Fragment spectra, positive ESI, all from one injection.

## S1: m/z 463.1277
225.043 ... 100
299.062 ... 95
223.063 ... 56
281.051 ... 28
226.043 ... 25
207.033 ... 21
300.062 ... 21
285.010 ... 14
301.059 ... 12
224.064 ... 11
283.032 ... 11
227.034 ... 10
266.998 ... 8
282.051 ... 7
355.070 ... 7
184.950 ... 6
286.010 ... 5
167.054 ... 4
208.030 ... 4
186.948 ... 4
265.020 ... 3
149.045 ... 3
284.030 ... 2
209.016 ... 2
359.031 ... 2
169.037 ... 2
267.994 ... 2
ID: Formula: undetermined. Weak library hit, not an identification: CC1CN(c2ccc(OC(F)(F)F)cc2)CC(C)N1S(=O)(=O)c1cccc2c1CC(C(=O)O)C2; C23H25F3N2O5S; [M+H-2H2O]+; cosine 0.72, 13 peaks. Retention time: 631 s.

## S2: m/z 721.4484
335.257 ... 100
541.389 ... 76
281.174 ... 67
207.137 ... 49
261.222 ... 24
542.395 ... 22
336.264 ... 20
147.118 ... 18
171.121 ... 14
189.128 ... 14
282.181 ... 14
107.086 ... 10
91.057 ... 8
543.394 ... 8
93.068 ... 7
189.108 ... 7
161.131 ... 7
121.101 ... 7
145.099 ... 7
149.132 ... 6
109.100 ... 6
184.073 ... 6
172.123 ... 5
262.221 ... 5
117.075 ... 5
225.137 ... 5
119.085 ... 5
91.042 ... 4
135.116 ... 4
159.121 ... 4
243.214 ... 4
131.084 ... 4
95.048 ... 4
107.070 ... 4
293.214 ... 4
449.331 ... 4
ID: Mass differences fit C6H12O6 to 541.389. Small ions: 149.132 C11H17+, 121.101 C9H13+, 109.100 C8H13+, 107.086 C8H11+. Formula: undetermined. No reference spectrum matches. Retention time: 641 s.

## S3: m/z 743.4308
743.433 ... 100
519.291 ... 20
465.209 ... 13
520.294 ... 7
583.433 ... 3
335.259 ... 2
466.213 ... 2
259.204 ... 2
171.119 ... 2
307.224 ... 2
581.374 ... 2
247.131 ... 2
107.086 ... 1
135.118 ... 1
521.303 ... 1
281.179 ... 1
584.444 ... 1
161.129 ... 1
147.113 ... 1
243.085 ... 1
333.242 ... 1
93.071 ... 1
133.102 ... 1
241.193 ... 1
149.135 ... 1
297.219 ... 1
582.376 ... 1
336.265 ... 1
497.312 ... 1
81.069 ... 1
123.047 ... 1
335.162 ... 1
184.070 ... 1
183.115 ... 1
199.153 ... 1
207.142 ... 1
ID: Small ions: 135.118 C10H15+, 107.086 C8H11+. Formula: undetermined. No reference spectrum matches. Retention time: 642 s.

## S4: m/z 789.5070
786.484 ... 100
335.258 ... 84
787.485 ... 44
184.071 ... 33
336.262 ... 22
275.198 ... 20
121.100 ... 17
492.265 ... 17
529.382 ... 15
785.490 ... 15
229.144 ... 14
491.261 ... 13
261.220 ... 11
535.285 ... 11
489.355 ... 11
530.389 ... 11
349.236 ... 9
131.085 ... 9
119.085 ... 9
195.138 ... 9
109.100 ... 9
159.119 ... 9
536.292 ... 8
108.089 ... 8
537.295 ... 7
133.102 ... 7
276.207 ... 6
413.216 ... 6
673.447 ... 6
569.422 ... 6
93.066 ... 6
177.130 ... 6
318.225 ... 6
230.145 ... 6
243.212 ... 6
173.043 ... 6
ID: Small ions: 133.102 C10H13+, 131.085 C10H11+, 119.085 C9H11+. Formula: undetermined. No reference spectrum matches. Retention time: 669 s.

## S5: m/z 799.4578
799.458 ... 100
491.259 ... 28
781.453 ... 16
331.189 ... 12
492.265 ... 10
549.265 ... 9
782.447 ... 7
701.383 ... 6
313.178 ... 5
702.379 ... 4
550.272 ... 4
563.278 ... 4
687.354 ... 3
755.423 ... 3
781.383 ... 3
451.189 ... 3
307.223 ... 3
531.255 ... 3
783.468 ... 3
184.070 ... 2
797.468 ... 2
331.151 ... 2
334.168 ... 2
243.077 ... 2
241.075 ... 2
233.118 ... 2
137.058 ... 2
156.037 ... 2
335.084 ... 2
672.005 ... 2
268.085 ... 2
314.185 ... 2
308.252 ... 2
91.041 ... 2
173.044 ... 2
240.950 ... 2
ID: Likely formula C43H68O12 ([M+Na]+, ion C43H68NaO12+). Retention time: 672 s.
Peak assignments: 137.058 = C6H10NaO2+; 173.044 = C7H9O5+; 233.118 = C14H17O3+; 243.077 = C16H12NaO+; 307.223 = C17H32NaO3+; 563.278 = C28H44NaO10+; 701.383 = C37H58NaO11+ loss of C6H10O; 781.453 = C43H66NaO11+ loss of H2O; 799.458 = C43H68NaO12+ (precursor)

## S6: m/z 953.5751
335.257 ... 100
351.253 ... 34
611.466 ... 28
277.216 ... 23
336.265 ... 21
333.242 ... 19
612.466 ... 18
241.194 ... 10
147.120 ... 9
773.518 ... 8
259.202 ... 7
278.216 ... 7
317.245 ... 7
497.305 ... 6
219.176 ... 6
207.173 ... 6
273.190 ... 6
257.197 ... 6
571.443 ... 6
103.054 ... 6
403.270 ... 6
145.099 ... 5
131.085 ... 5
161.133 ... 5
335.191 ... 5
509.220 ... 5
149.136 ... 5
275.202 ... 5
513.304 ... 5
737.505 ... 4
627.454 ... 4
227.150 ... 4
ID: Small ions: 131.085 C10H11+, 103.054 C8H7+. Formula: undetermined. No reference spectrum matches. Retention time: 679 s.

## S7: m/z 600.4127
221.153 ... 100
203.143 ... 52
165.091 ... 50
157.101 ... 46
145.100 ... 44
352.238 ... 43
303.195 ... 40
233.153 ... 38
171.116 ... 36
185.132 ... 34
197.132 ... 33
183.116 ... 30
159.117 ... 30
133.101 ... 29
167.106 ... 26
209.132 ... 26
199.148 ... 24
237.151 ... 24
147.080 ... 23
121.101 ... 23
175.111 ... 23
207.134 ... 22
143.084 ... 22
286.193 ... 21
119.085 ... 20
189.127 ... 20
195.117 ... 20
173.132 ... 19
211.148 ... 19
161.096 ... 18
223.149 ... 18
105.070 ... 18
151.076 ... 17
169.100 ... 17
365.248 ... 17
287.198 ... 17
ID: Small ions: 173.132 C13H17+, 169.100 C13H13+, 159.117 C12H15+, 157.101 C12H13+, 145.100 C11H13+, 133.101 C10H13+, 121.101 C9H13+, 119.085 C9H11+, 105.070 C8H9+. Candidate ion formulas, none certain: C36H59NO4P+ (100% of fragment height). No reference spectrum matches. Retention time: 680 s.

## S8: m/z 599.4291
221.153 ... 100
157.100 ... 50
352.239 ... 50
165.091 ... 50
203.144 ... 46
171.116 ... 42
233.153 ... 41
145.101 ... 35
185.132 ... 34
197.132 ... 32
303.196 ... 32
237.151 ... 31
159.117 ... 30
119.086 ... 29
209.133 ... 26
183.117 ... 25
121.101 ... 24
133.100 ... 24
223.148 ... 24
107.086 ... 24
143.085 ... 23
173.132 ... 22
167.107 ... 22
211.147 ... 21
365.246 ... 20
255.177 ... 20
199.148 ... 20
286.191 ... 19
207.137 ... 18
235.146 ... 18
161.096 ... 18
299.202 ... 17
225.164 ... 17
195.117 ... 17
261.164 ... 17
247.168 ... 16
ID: Small ions: 173.132 C13H17+, 171.116 C13H15+, 159.117 C12H15+, 157.100 C12H13+, 145.101 C11H13+, 133.100 C10H13+, 121.101 C9H13+, 119.086 C9H11+, 107.086 C8H11+. Candidate ion formulas, none certain: C37H59O6+ (95% of fragment height). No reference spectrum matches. Retention time: 688 s.

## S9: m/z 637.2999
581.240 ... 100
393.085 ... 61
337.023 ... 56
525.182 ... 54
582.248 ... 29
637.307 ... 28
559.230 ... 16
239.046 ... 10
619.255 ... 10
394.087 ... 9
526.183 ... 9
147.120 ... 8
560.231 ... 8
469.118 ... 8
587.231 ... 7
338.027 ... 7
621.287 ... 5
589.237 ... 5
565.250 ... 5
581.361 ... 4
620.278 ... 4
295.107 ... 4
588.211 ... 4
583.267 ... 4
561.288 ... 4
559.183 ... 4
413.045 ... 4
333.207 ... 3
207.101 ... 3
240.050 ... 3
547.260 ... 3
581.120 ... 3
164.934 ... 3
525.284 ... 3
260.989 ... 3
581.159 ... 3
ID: Ion formula probably C33H51O8P2+. Retention time: 710 s.
Peak assignments: 239.046 = C11H12O4P+; 337.023 = C11H15O8P2+; 393.085 = C15H23O8P2+; 469.118 = C21H27O8P2+; 525.182 = C25H35O8P2+; 565.250 = C29H43O7P2+ loss of C4H8O; 581.240 = C29H43O8P2+ loss of C4H8; 582.248 = C29H44O8P2+•; 637.307 = C33H51O8P2+ (precursor)
Structure candidates for C33H50O8P2 [M+H]+, most likely first: CC(C)(C)c1ccc(OP2(=O)OCC3(CO2)COP(=O)(Oc2ccc(C(C)(C)C)cc2C(C)(C)C)OC3)c(C(C)(C)C)c1: 0.47; something else: 0.53

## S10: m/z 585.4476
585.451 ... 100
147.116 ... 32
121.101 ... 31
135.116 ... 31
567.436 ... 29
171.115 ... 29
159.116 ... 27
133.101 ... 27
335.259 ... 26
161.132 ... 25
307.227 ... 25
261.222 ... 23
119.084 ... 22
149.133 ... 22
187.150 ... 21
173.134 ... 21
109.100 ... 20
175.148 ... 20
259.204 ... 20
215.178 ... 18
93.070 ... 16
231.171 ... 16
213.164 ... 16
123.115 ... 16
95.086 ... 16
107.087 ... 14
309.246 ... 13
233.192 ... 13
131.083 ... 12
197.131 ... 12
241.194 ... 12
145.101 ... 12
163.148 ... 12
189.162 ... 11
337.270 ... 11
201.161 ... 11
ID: Ion formula probably C37H61O5+. Retention time: 714 s.
Peak assignments: 93.070 = C7H9+; 95.086 = C7H11+; 109.100 = C8H13+; 121.101 = C9H13+; 133.101 = C10H13+; 135.116 = C10H15+; 145.101 = C11H13+; 147.116 = C11H15+; 149.133 = C11H17+; 159.116 = C12H15+; 161.132 = C12H17+; 163.148 = C12H19+; 175.148 = C13H19+; 189.162 = C14H21+; 197.131 = C15H17+; 213.164 = C16H21+; 215.178 = C16H23+; 241.194 = C18H25+; 259.204 = C18H27O+; 261.222 = C18H29O+; 307.227 = C19H31O3+; 335.259 = C21H35O3+; 567.436 = C37H59O4+ loss of H2O; 585.451 = C37H61O5+ (precursor)

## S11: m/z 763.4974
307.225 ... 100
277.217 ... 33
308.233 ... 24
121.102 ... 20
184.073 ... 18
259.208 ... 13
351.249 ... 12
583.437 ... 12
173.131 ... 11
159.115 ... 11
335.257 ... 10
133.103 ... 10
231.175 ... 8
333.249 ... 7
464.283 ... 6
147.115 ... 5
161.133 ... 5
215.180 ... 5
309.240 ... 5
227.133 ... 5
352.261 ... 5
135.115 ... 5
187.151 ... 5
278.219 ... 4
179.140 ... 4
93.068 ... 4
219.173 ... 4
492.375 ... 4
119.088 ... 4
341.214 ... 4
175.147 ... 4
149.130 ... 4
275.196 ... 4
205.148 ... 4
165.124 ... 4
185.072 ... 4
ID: Ion formula probably C43H71O11+. This scan alone may not settle the call. Retention time: 717 s.
Peak assignments: 93.068 = C7H9+; 121.102 = C9H13+; 147.115 = C11H15+; 159.115 = C12H15+; 161.133 = C12H17+; 184.073 = C9H12O4+•; 215.180 = C16H23+; 219.173 = C15H23O+; 231.175 = C16H23O+; 277.217 = C18H29O2+; 307.225 = C19H31O3+; 308.233 = C19H32O3+•; 309.240 = C19H33O3+; 335.257 = C21H35O3+; 583.437 = C37H59O5+

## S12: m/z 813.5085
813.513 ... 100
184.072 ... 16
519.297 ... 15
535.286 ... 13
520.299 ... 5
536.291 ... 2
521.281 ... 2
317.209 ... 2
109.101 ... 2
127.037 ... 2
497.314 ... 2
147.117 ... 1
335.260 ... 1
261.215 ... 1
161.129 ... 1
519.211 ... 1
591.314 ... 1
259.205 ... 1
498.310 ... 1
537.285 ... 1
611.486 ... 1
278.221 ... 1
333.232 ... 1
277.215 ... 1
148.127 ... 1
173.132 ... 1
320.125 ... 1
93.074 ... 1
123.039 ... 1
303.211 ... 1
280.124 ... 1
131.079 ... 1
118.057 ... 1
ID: Small ions: 147.117 C11H15+, 109.101 C8H13+. Formula: undetermined. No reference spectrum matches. Retention time: 721 s.

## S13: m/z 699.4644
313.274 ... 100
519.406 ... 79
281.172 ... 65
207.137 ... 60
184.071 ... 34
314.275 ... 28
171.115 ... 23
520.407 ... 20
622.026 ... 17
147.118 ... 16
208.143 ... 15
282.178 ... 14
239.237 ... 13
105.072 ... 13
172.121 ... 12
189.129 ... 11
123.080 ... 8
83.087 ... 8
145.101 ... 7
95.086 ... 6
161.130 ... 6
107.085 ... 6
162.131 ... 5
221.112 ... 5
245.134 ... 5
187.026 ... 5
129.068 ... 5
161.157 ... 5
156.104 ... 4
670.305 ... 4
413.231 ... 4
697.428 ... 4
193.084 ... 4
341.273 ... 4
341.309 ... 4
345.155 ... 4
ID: Mass differences fit C6H12O6 to 519.406. Small ions: 145.101 C11H13+, 107.085 C8H11+, 95.086 C7H11+. Formula: undetermined. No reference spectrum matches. Retention time: 726 s.

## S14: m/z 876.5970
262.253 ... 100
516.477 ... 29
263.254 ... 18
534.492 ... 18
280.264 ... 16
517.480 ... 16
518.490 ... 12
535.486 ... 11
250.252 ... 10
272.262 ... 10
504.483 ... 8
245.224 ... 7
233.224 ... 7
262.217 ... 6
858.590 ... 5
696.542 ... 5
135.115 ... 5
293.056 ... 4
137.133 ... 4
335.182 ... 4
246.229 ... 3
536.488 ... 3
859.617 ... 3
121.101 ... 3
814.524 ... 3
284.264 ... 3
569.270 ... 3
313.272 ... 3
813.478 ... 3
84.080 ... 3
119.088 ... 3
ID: A weak lead: Hex2Cer 34:2;O3, C46H85NO14, [M+H]+. Retention time: 728 s.
Peak assignments: 135.115 = C10H15+; 233.224 = C17H29+; 250.252 = C17H32N+; 262.217 = C17H28NO+; 262.253 = C18H32N+; 280.264 = C18H34NO+; 516.477 = C34H62NO2+; 517.480 = C31H65O5+; 518.490 = C34H64NO2+; 696.542 = C40H74NO8+; 858.590 = C46H84NO13+ loss of H2O

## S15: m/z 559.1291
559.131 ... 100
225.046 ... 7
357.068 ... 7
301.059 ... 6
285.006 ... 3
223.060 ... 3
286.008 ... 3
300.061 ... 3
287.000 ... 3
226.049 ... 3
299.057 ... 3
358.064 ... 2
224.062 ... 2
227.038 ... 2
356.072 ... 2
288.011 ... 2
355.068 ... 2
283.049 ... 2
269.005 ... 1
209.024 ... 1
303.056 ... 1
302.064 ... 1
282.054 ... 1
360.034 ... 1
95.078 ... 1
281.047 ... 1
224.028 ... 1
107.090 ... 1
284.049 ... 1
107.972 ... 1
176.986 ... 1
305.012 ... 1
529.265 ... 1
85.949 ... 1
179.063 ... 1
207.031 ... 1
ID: Reads as siloxane background ion. This scan alone may not settle the call. Retention time: 730 s.

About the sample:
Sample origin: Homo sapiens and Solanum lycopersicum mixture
MS platform: maXis
Material: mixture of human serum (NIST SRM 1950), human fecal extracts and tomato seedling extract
Serum percent: 0
Extract: 70/30 methanol/water, SPE Oasis HLB
Data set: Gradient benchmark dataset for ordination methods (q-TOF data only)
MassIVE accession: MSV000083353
